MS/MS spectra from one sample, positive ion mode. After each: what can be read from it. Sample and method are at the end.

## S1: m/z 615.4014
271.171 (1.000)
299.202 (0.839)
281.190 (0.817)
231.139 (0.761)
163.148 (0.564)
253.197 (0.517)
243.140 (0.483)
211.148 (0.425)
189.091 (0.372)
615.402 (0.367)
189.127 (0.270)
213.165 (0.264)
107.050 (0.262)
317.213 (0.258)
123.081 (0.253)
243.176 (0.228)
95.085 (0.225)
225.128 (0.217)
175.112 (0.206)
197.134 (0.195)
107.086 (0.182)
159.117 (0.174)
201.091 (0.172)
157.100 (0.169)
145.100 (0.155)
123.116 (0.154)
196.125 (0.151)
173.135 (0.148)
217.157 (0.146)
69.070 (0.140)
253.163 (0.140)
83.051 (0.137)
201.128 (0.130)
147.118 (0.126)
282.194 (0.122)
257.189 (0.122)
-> Tentative composition C40H55O5+. (p = 0.64). Eluted at 11.9 min.
Peak formulas, by exact mass: m/z 69.070 C5H9+ | m/z 95.085 C7H11+ | m/z 107.050 C7H7O+ | m/z 107.086 C8H11+ | m/z 123.081 C8H11O+ | m/z 147.118 C11H15+ | m/z 159.117 C12H15+ | m/z 163.148 C12H19+ | m/z 175.112 C12H15O+ | m/z 189.091 C12H13O2+ | m/z 189.127 C13H17O+ | m/z 196.125 C15H16+• | m/z 201.091 C13H13O2+ | m/z 201.128 C14H17O+ | m/z 211.148 C16H19+ | m/z 225.128 C16H17O+ | m/z 231.139 C15H19O2+ | m/z 257.189 C18H25O+ | m/z 281.190 C20H25O+ | m/z 299.202 C20H27O2+ | m/z 615.402 precursor

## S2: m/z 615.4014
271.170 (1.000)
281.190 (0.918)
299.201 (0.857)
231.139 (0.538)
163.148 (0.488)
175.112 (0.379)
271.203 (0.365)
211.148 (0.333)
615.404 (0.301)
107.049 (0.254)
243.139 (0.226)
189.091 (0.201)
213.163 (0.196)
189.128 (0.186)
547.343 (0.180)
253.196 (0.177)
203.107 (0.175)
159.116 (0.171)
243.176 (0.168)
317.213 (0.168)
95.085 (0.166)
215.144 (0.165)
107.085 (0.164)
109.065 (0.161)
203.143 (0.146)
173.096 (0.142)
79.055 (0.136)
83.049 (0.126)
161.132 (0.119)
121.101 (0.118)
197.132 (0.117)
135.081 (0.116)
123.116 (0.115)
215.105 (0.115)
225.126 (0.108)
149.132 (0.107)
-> Tentative composition C40H55O5+. (p = 0.64). Eluted at 11.9 min.
Peak formulas, by exact mass: m/z 83.049 C5H7O+ | m/z 95.085 C7H11+ | m/z 107.049 C7H7O+ | m/z 107.085 C8H11+ | m/z 109.065 C7H9O+ | m/z 121.101 C9H13+ | m/z 123.116 C9H15+ | m/z 135.081 C9H11O+ | m/z 149.132 C11H17+ | m/z 159.116 C12H15+ | m/z 161.132 C12H17+ | m/z 163.148 C12H19+ | m/z 173.096 C12H13O+ | m/z 175.112 C12H15O+ | m/z 189.091 C12H13O2+ | m/z 189.128 C13H17O+ | m/z 197.132 C15H17+ | m/z 203.107 C13H15O2+ | m/z 203.143 C14H19O+ | m/z 211.148 C16H19+ | m/z 215.144 C15H19O+ | m/z 231.139 C15H19O2+ | m/z 243.139 C16H19O2+ | m/z 253.196 C19H25+ | m/z 271.170 C18H23O2+ | m/z 281.190 C20H25O+ | m/z 299.201 C20H27O2+ | m/z 547.343 C35H47O5+ (loss of C5H8) | m/z 615.404 precursor

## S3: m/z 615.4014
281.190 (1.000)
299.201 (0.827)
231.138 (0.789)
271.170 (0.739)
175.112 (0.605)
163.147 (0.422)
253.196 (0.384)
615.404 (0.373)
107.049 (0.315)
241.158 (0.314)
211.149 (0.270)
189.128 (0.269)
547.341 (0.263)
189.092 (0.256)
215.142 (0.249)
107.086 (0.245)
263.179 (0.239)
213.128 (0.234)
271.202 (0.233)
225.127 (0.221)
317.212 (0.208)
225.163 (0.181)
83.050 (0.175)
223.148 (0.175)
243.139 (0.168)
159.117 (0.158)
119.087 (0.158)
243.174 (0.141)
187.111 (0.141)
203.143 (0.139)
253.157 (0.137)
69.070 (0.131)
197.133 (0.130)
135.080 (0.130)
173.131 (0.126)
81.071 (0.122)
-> Tentative composition C40H55O5+. (p = 0.64). Eluted at 12.0 min.
Peak formulas, by exact mass: m/z 69.070 C5H9+ | m/z 81.071 C6H9+ | m/z 83.050 C5H7O+ | m/z 107.049 C7H7O+ | m/z 107.086 C8H11+ | m/z 135.080 C9H11O+ | m/z 159.117 C12H15+ | m/z 175.112 C12H15O+ | m/z 189.092 C12H13O2+ | m/z 189.128 C13H17O+ | m/z 197.133 C15H17+ | m/z 203.143 C14H19O+ | m/z 211.149 C16H19+ | m/z 213.128 C15H17O+ | m/z 223.148 C17H19+ | m/z 225.127 C16H17O+ | m/z 225.163 C17H21+ | m/z 231.138 C15H19O2+ | m/z 243.139 C16H19O2+ | m/z 243.174 C17H23O+ | m/z 253.196 C19H25+ | m/z 263.179 C20H23+ | m/z 271.170 C18H23O2+ | m/z 281.190 C20H25O+ | m/z 299.201 C20H27O2+ | m/z 317.212 C20H29O3+ | m/z 547.341 C35H47O5+ (loss of C5H8) | m/z 615.404 precursor

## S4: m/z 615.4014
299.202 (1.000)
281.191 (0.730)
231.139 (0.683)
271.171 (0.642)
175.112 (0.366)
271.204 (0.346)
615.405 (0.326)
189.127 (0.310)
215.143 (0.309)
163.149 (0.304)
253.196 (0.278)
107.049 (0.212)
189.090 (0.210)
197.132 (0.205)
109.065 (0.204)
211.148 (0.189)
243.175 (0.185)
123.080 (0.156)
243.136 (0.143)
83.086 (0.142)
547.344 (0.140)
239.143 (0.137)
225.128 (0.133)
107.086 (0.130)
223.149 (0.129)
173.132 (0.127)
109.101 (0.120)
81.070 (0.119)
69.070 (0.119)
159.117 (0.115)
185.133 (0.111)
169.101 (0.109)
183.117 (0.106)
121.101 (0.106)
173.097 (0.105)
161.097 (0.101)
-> Tentative composition C40H55O5+. (p = 0.64). Eluted at 12.0 min.
Peak formulas, by exact mass: m/z 69.070 C5H9+ | m/z 81.070 C6H9+ | m/z 83.086 C6H11+ | m/z 107.049 C7H7O+ | m/z 107.086 C8H11+ | m/z 109.065 C7H9O+ | m/z 109.101 C8H13+ | m/z 121.101 C9H13+ | m/z 123.080 C8H11O+ | m/z 159.117 C12H15+ | m/z 161.097 C11H13O+ | m/z 163.149 C12H19+ | m/z 169.101 C13H13+ | m/z 173.132 C13H17+ | m/z 175.112 C12H15O+ | m/z 183.117 C14H15+ | m/z 185.133 C14H17+ | m/z 189.090 C12H13O2+ | m/z 189.127 C13H17O+ | m/z 197.132 C15H17+ | m/z 211.148 C16H19+ | m/z 215.143 C15H19O+ | m/z 223.149 C17H19+ | m/z 225.128 C16H17O+ | m/z 231.139 C15H19O2+ | m/z 239.143 C17H19O+ | m/z 243.175 C17H23O+ | m/z 253.196 C19H25+ | m/z 271.171 C18H23O2+ | m/z 281.191 C20H25O+ | m/z 299.202 C20H27O2+ | m/z 547.344 C35H47O5+ (loss of C5H8) | m/z 615.405 precursor

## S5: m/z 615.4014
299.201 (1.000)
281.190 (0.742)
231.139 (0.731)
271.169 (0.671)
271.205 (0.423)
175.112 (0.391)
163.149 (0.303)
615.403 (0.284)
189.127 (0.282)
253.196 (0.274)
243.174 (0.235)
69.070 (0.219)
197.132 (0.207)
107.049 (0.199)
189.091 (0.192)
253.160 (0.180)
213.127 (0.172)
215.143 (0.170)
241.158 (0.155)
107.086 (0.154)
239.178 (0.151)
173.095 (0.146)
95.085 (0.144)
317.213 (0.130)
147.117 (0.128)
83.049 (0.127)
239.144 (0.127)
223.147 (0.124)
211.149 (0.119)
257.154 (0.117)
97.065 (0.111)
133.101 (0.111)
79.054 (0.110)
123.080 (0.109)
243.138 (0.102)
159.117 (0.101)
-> Tentative composition C40H55O5+. (p = 0.64). Eluted at 12.0 min.
Peak formulas, by exact mass: m/z 69.070 C5H9+ | m/z 79.054 C6H7+ | m/z 83.049 C5H7O+ | m/z 95.085 C7H11+ | m/z 97.065 C6H9O+ | m/z 107.049 C7H7O+ | m/z 107.086 C8H11+ | m/z 123.080 C8H11O+ | m/z 133.101 C10H13+ | m/z 147.117 C11H15+ | m/z 159.117 C12H15+ | m/z 163.149 C12H19+ | m/z 173.095 C12H13O+ | m/z 175.112 C12H15O+ | m/z 189.091 C12H13O2+ | m/z 189.127 C13H17O+ | m/z 197.132 C15H17+ | m/z 211.149 C16H19+ | m/z 213.127 C15H17O+ | m/z 215.143 C15H19O+ | m/z 231.139 C15H19O2+ | m/z 241.158 C17H21O+ | m/z 243.138 C16H19O2+ | m/z 243.174 C17H23O+ | m/z 253.160 C18H21O+ | m/z 253.196 C19H25+ | m/z 257.154 C17H21O2+ | m/z 271.169 C18H23O2+ | m/z 271.205 C19H27O+ | m/z 281.190 C20H25O+ | m/z 299.201 C20H27O2+ | m/z 615.403 precursor

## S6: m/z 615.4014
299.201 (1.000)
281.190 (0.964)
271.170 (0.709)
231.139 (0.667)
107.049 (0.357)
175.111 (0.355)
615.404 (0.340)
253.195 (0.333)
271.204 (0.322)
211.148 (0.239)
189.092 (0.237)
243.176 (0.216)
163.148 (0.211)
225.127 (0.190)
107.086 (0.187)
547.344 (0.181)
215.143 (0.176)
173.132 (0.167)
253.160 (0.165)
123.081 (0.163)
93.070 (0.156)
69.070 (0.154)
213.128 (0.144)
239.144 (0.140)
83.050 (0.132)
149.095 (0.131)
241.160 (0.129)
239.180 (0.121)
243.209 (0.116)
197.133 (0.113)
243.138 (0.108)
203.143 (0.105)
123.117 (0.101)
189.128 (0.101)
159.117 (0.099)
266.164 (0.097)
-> Tentative composition C40H55O5+. (p = 0.64). Eluted at 12.0 min.
Peak formulas, by exact mass: m/z 69.070 C5H9+ | m/z 83.050 C5H7O+ | m/z 93.070 C7H9+ | m/z 107.049 C7H7O+ | m/z 107.086 C8H11+ | m/z 123.081 C8H11O+ | m/z 123.117 C9H15+ | m/z 159.117 C12H15+ | m/z 163.148 C12H19+ | m/z 173.132 C13H17+ | m/z 175.111 C12H15O+ | m/z 189.092 C12H13O2+ | m/z 189.128 C13H17O+ | m/z 197.133 C15H17+ | m/z 203.143 C14H19O+ | m/z 211.148 C16H19+ | m/z 213.128 C15H17O+ | m/z 215.143 C15H19O+ | m/z 225.127 C16H17O+ | m/z 231.139 C15H19O2+ | m/z 239.144 C17H19O+ | m/z 239.180 C18H23+ | m/z 241.160 C17H21O+ | m/z 243.138 C16H19O2+ | m/z 253.160 C18H21O+ | m/z 253.195 C19H25+ | m/z 271.170 C18H23O2+ | m/z 281.190 C20H25O+ | m/z 299.201 C20H27O2+ | m/z 547.344 C35H47O5+ (loss of C5H8) | m/z 615.404 precursor

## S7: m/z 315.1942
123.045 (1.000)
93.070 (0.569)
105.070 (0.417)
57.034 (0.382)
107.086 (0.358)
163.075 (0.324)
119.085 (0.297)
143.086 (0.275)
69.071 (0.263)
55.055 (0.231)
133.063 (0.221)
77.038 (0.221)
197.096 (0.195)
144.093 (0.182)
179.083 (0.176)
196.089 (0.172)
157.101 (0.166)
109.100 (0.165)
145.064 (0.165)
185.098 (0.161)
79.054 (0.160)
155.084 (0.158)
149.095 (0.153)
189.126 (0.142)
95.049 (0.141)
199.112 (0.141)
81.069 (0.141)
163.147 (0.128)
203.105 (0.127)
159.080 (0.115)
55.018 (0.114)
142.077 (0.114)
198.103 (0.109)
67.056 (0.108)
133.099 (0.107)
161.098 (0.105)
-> Ion C20H27O3+, likely [M+H]+ of C20H26O3; structure open. (p = 0.75). Eluted at 12.1 min.
Peak formulas, by exact mass: m/z 55.018 C3H3O+ | m/z 55.055 C4H7+ | m/z 57.034 C3H5O+ | m/z 69.071 C5H9+ | m/z 77.038 C6H5+ | m/z 79.054 C6H7+ | m/z 81.069 C6H9+ | m/z 93.070 C7H9+ | m/z 95.049 C6H7O+ | m/z 105.070 C8H9+ | m/z 107.086 C8H11+ | m/z 123.045 C7H7O2+ (loss of C13H20O) | m/z 142.077 C11H10+• | m/z 143.086 C11H11+ (loss of C9H16O3) | m/z 144.093 C11H12+• | m/z 145.064 C10H9O+ (loss of C10H18O2) | m/z 157.101 C12H13+ (loss of C8H14O3) | m/z 159.080 C11H11O+ (loss of C9H16O2) | m/z 163.075 C10H11O2+ (loss of C10H16O) | m/z 163.147 C12H19+ (loss of C8H8O3) | m/z 196.089 C14H12O+• | m/z 197.096 C14H13O+ (loss of C6H14O2) | m/z 198.103 C14H14O+• | m/z 199.112 C14H15O+ (loss of C6H12O2)

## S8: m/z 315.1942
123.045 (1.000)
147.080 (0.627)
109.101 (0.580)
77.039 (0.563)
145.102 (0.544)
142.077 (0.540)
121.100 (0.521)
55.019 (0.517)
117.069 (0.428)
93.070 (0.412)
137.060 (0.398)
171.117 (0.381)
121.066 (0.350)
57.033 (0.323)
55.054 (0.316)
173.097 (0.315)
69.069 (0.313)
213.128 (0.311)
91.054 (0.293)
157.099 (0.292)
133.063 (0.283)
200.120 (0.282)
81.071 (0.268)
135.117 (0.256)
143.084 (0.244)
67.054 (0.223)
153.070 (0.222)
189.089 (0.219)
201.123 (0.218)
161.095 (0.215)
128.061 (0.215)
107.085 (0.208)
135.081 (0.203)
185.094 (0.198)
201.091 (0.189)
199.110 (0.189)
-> Ion C20H27O3+, likely [M+H]+ of C20H26O3; structure open. (p = 0.84). Eluted at 12.1 min.
Peak formulas, by exact mass: m/z 55.019 C3H3O+ | m/z 55.054 C4H7+ | m/z 57.033 C3H5O+ | m/z 67.054 C5H7+ | m/z 69.069 C5H9+ | m/z 77.039 C6H5+ | m/z 81.071 C6H9+ | m/z 91.054 C7H7+ | m/z 93.070 C7H9+ | m/z 107.085 C8H11+ | m/z 109.101 C8H13+ | m/z 121.100 C9H13+ (loss of C11H14O3) | m/z 123.045 C7H7O2+ (loss of C13H20O) | m/z 135.081 C9H11O+ (loss of C11H16O2) | m/z 135.117 C10H15+ (loss of C10H12O3) | m/z 137.060 C8H9O2+ (loss of C12H18O) | m/z 142.077 C11H10+• | m/z 145.102 C11H13+ (loss of C9H14O3) | m/z 147.080 C10H11O+ (loss of C10H16O2) | m/z 153.070 C12H9+ (loss of C8H18O3) | m/z 171.117 C13H15+ (loss of C7H12O3) | m/z 173.097 C12H13O+ (loss of C8H14O2) | m/z 200.120 C14H16O+• | m/z 201.091 C13H13O2+ (loss of C7H14O) | m/z 213.128 C15H17O+ (loss of C5H10O2)
Chance of each structure for C20H26O3 [M+H]+: Estradiol acetate, CC(=O)Oc1ccc2c(c1)CCC1C2CCC2(C)C(O)CCC12 0.20 | CC1(C)C(=O)CCC2(C)C1CCC1(C)c3occc3C(=O)CC12 0.07 | Jolkinolide A, CC1=C2C(=CC3C4(C)CCCC(C)(C)C4CCC34OC24)OC1=O 0.04 | none of these 0.69

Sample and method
Organism or sample type: Sandwithia guyanensis
Instrument: 6520 Quadrupole Time-of-Flight LC/MS
Preparation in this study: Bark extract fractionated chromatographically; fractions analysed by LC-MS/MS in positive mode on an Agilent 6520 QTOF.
Material: bark
Fraction: F14
Dataset: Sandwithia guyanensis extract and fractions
